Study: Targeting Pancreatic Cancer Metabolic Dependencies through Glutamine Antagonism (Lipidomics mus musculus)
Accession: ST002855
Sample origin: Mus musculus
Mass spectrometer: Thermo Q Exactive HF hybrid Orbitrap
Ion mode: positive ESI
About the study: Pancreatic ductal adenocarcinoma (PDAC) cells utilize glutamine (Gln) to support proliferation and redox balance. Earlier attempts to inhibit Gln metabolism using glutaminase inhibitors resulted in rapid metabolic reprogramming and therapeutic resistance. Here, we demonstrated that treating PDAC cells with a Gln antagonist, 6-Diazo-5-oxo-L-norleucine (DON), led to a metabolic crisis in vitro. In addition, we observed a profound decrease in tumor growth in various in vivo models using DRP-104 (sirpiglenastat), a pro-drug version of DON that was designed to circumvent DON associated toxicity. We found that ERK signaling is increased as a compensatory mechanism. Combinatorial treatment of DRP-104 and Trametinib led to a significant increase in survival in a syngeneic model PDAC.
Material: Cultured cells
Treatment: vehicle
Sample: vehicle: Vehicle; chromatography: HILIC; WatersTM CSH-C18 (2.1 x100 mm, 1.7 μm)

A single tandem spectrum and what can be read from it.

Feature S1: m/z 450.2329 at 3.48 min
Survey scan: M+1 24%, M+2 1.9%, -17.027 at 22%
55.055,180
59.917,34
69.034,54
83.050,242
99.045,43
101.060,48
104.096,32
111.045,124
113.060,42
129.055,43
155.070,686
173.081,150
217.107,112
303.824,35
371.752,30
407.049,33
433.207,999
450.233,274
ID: Composition C20H36NO10+; not identified further. This scan alone may not settle the call.
Fragment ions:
  450.233 precursor
  217.107 C10H17O5+
  173.081 C8H13O4+
  155.070 C8H11O3+
  129.055 C6H9O3+
  113.060 C6H9O2+
  111.045 C6H7O2+
  101.060 C5H9O2+
  99.045 C5H7O2+
  83.050 C5H7O+
  69.034 C4H5O+
  55.055 C4H7+
